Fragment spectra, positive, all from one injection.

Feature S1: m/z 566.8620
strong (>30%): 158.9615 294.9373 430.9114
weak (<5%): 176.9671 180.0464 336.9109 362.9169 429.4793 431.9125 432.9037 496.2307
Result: Reads as inorganic or metal-containing ion. (p = 0.80). RT = 14.8 min

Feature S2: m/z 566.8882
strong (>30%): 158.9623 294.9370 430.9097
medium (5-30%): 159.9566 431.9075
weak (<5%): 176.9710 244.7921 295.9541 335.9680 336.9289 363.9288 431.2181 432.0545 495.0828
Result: Reads as inorganic or metal-containing ion. (p = 0.80). RT = 13.6 min

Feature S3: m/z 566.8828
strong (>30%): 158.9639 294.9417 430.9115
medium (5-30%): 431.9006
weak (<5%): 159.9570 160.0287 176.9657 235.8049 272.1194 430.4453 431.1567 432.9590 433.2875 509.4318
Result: Reads as inorganic or metal-containing ion. (p = 0.80). RT = 14.5 min

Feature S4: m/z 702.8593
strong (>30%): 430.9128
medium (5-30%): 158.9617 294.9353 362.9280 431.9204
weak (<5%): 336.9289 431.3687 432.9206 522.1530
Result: Probably not a sample metabolite as such: salt cluster ion, C10H10O20Na11+. (p = 0.60). RT = 12.9 min

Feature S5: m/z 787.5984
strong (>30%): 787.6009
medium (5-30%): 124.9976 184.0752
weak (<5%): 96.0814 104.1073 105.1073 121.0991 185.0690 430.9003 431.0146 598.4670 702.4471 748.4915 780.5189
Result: Ion formula probably C44H85NO8P+. The selected precursor is its M+1 isotope peak. RT = 15.1 min

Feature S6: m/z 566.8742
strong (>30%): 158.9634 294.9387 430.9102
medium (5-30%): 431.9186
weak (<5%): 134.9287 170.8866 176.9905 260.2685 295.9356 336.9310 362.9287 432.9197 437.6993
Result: Reads as inorganic or metal-containing ion. (p = 0.80). RT = 13.8 min

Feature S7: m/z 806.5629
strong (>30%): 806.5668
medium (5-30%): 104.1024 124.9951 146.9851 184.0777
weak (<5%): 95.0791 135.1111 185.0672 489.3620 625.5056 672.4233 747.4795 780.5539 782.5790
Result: Ion formula probably C46H81NO8P+. RT = 15.1 min

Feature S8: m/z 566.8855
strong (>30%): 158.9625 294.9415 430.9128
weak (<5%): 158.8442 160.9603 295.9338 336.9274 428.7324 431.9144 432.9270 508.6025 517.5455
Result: Reads as inorganic or metal-containing ion. (p = 0.80). RT = 13.1 min

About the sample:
Mass spectrometer: micrOTOF-Q II
Run details: run type: blank
Project: Study on the metabolomics and lipidomics approach of cells infected by SARS-CoV-2 virus
Tags: mass spectrometry, metabolomics, lipidomics, SARS-CoV-2
Accession: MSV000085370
